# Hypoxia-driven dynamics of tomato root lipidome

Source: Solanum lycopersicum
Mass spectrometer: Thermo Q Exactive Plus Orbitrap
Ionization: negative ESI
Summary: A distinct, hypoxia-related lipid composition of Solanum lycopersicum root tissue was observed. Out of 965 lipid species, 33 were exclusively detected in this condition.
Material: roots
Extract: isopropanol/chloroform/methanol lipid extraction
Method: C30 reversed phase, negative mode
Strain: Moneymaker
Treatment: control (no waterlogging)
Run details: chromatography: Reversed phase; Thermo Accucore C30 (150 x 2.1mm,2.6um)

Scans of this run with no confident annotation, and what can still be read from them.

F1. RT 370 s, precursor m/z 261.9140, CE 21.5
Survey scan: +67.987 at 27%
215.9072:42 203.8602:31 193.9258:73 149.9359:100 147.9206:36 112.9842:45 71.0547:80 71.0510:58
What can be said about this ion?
Likely inorganic or metal-containing ion. A better scan would help confirm this. (p = 0.78)

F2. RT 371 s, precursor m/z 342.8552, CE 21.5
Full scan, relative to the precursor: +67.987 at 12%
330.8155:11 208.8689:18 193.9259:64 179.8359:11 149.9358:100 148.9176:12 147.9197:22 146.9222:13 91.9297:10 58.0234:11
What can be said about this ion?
Likely inorganic or metal-containing ion. (p = 0.80)

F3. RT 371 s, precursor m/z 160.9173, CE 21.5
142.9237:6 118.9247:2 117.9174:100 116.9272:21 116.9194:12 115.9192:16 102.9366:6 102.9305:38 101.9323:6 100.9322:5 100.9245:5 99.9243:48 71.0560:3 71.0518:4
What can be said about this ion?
Likely inorganic or metal-containing ion. (p = 0.80) The spectrum may be mixed.

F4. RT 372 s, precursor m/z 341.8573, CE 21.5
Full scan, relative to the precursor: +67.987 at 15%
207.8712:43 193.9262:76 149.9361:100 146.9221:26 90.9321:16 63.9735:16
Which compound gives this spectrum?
Likely inorganic or metal-containing ion. (p = 0.80)

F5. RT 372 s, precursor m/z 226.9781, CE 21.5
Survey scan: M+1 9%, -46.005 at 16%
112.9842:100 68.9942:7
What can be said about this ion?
Likely inorganic or metal-containing ion. A better scan would help confirm this. (p = 0.78)

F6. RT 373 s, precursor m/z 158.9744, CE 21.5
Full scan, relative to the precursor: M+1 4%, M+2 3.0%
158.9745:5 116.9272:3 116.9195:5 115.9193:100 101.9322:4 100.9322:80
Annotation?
Likely inorganic or metal-containing ion. (p = 0.80)

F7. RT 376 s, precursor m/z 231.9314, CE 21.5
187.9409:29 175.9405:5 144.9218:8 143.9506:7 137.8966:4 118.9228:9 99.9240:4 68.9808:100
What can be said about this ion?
Likely inorganic or metal-containing ion. (p = 0.80)

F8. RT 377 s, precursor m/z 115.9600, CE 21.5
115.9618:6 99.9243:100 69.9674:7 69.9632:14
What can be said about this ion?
Likely inorganic or metal-containing ion. A better scan would help confirm this. (p = 0.78) The spectrum may be mixed.

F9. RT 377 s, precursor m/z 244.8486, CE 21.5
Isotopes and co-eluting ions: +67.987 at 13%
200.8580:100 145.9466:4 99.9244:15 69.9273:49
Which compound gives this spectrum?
Likely inorganic or metal-containing ion. (p = 0.65)

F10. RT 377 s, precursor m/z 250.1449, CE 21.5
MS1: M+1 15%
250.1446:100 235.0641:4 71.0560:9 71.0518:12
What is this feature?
Likely inorganic or metal-containing ion. A better scan would help confirm this. (p = 0.78)

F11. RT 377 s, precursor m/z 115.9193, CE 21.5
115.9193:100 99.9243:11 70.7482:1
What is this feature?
Likely inorganic or metal-containing ion. A better scan would help confirm this. (p = 0.78)

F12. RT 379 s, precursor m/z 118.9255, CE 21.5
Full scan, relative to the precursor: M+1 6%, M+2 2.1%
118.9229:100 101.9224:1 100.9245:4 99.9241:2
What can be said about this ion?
Likely inorganic or metal-containing ion. (p = 0.80)

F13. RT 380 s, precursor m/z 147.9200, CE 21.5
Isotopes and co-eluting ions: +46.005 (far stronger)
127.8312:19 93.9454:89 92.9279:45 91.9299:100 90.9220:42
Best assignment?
Likely inorganic or metal-containing ion. (p = 0.80)

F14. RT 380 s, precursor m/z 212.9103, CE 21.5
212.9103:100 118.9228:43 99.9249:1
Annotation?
Likely inorganic or metal-containing ion. (p = 0.80)

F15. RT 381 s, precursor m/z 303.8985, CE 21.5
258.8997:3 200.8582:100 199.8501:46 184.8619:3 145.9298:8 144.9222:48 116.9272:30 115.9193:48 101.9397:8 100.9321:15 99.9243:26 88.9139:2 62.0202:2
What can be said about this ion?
Likely inorganic or metal-containing ion. (p = 0.80)

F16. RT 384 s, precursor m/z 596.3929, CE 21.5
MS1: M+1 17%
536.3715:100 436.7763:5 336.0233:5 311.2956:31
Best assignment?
Tentative composition C29H59NO9P-. (p = 0.89).
Annotated peaks: 536.3715: C27H55NO7P- (C2H4O2 lost); 311.2956: C20H39O2-

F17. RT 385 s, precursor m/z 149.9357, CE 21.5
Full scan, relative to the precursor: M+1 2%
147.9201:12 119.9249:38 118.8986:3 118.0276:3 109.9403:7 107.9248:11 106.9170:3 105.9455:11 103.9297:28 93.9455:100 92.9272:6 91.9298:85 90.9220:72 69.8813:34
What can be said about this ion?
Likely inorganic or metal-containing ion. (p = 0.80)

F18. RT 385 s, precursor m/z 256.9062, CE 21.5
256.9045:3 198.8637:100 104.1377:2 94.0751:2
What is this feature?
Likely inorganic or metal-containing ion. A better scan would help confirm this. (p = 0.78)

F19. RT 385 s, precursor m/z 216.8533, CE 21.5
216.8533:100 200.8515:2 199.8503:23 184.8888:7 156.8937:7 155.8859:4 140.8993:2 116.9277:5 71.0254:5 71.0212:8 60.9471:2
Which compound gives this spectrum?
Likely inorganic or metal-containing ion. (p = 0.80)

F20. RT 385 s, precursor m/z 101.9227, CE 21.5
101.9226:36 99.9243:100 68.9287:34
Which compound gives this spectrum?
Likely inorganic or metal-containing ion. A better scan would help confirm this. (p = 0.78) The spectrum may be mixed.

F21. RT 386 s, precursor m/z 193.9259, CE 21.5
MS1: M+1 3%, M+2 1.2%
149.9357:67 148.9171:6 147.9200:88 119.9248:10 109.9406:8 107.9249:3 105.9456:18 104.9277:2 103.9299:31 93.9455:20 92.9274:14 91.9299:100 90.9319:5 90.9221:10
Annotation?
Likely inorganic or metal-containing ion. (p = 0.80)

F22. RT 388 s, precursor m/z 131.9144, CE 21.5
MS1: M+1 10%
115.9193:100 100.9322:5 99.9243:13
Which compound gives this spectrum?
Likely inorganic or metal-containing ion. A better scan would help confirm this. (p = 0.78)

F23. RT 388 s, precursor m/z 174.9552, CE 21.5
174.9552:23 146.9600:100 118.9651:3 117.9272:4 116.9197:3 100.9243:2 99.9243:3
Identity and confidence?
Likely inorganic or metal-containing ion. (p = 0.80)

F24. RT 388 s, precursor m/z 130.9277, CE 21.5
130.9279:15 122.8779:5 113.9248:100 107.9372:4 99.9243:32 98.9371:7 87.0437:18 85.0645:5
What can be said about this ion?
Likely inorganic or metal-containing ion. (p = 0.80)

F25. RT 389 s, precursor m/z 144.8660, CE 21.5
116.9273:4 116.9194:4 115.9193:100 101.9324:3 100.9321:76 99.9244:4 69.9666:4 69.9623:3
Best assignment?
Likely inorganic or metal-containing ion. (p = 0.80) The spectrum may be mixed.

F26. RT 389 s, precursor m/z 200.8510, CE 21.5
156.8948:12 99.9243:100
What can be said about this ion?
Likely inorganic or metal-containing ion. A better scan would help confirm this. (p = 0.78) The spectrum may be mixed.

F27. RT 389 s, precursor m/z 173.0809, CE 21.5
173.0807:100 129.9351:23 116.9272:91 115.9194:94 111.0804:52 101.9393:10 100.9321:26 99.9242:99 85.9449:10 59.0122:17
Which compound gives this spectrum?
Likely inorganic or metal-containing ion. (p = 0.80)

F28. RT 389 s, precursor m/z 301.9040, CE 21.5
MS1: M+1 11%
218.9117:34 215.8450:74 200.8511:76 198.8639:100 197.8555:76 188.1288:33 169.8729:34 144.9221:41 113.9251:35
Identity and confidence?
Likely inorganic or metal-containing ion. (p = 0.80)

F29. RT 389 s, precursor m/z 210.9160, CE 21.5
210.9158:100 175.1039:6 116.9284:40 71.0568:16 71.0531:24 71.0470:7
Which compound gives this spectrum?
Likely inorganic or metal-containing ion. A better scan would help confirm this. (p = 0.78)
